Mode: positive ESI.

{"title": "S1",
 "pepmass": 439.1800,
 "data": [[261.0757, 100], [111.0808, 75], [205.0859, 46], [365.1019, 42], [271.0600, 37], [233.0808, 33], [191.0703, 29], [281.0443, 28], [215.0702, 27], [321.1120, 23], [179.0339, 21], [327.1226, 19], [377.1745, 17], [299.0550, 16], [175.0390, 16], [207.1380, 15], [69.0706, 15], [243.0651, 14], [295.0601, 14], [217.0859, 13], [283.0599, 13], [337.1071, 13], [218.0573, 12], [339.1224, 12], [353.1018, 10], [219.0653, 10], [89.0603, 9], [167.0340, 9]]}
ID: Likely metal adduct ion. Confidence 0.58. RT 2832 s.

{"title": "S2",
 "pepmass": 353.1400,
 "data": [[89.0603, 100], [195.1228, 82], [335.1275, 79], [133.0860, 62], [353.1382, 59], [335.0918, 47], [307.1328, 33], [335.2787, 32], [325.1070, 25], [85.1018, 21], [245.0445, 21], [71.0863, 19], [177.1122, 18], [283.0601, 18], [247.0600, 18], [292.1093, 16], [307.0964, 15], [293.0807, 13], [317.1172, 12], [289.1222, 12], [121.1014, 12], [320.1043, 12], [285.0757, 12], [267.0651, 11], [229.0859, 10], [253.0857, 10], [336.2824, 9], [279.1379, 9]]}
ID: Ranked ion formulas (unconfirmed): C21H21O5+, score 0.76. If C21H21O5+: fragment formulas: 335.1275 C21H19O4+, 325.1070 C19H17O5+, 317.1172 C21H17O3+, 307.1328 C20H19O3+, 307.0964 C19H15O4+, 293.0807 C18H13O4+, 289.1222 C20H17O2+, 285.0757 C16H13O5+, 283.0601 C16H11O5+, 279.1379 C19H19O2+, 267.0651 C16H11O4+, 253.0857 C16H13O3+, 247.0600 C13H11O5+, 245.0445 C13H9O5+, 229.0859 C14H13O3+, 121.1014 C9H13+, 85.1018 C6H13+, 71.0863 C5H11+. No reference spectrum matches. RT 2834 s.

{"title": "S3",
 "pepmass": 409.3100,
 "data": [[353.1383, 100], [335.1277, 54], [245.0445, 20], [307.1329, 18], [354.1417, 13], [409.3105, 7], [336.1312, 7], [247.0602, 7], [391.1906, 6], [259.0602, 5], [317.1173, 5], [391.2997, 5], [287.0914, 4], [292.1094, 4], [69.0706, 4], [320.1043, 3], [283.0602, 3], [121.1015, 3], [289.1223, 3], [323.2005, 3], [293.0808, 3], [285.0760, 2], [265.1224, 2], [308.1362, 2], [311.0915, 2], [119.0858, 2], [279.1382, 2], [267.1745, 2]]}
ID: Ion formula C28H41O2+; adduct and structure open. This ion alone may not settle the call. Much of the strong signal is not assigned to this ion. RT 2836 s.

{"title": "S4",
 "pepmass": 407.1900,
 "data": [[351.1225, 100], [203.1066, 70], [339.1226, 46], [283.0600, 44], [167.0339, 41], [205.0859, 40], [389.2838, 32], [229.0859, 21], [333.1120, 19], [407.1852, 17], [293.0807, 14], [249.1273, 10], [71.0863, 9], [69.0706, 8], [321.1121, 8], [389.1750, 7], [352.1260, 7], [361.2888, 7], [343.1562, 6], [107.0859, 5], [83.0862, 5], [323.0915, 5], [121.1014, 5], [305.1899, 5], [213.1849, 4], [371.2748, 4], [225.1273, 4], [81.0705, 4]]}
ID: Likely calcium adduct ion: CaC16H35N2O5S+. Confidence 0.57. RT 2836 s.

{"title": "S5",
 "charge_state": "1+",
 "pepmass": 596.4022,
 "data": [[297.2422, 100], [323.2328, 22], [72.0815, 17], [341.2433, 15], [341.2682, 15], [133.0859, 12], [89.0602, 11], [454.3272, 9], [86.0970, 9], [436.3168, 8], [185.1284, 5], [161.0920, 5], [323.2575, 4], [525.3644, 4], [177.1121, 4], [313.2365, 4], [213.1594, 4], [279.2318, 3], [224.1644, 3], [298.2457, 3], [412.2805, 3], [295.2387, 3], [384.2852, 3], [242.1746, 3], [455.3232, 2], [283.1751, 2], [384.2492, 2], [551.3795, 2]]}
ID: C30H54N5O7+; most likely C30H53N5O7 as [M+H]+. No structure assigned. Confidence 0.85. RT 2840 s.
Assigned peaks: 72.0815: C4H10N+; 86.0970: C5H12N+; 161.0920: C6H13N2O3+; 185.1284: C9H17N2O2+; 323.2328: C18H31N2O3+; 436.3168: C24H42N3O4+; 454.3272: C24H44N3O5+; 525.3644: C27H49N4O6+

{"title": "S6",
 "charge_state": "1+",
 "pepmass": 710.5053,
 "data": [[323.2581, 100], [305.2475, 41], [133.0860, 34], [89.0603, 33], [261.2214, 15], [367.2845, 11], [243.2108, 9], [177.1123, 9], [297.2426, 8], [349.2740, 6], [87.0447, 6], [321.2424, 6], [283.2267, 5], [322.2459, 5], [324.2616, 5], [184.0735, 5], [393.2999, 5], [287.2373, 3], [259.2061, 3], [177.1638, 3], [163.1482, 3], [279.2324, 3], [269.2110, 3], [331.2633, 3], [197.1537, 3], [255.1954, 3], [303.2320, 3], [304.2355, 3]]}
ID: C36H72NO12+; most likely C36H68O12 as [M+NH4]+. No structure assigned. Confidence 0.78. RT 2842 s.
Assigned peaks: 87.0447: C4H7O2+; 89.0603: C4H9O2+; 133.0860: C6H13O3+; 177.1123: C8H17O4+; 243.2108: C18H27+; 261.2214: C18H29O+; 283.2267: C17H31O3+; 297.2426: C18H33O3+; 305.2475: C20H33O2+; 321.2424: C20H33O3+; 323.2581: C20H35O3+; 349.2740: C22H37O3+; 367.2845: C22H39O4+

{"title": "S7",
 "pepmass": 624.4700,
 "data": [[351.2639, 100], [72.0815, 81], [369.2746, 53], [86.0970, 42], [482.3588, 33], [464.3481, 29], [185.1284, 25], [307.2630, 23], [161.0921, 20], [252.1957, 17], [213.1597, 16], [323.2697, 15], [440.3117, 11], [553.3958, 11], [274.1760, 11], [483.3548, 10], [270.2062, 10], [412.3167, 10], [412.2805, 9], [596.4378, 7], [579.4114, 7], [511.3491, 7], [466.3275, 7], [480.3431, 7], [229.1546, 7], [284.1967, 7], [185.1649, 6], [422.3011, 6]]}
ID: Ion formula C32H66NO10+; adduct and structure open. A better scan would help confirm this. Confidence 0.93. RT 2842 s.
Assigned peaks: 252.1957: C15H26NO2+; 270.2062: C15H28NO3+; 307.2630: C20H35O2+; 483.3548: C24H51O9+; 511.3491: C25H51O10+; 553.3958: C28H57O10+; 579.4114: C30H59O10+; 596.4378: C30H62NO10+

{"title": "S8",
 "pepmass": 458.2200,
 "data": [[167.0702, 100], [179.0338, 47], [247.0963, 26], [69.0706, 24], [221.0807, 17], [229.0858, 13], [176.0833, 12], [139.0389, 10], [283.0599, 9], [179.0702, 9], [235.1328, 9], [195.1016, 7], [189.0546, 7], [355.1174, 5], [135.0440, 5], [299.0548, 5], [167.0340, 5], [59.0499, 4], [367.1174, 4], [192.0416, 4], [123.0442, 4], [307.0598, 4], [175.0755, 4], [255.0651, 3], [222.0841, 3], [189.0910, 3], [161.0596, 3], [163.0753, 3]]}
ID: Low-mass fragments fit 69.0706 C5H9+. Ranked ion formulas (unconfirmed): C22H36NO7S+, score 0.20. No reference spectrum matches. RT 2849 s.

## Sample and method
Organism: Aspergillus nidulans
Acquired on: Q Exactive
Preparation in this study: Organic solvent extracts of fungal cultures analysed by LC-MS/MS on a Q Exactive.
Extract: organic solvent extract
Strain: FGSC A4
Genotype: wild type
Study: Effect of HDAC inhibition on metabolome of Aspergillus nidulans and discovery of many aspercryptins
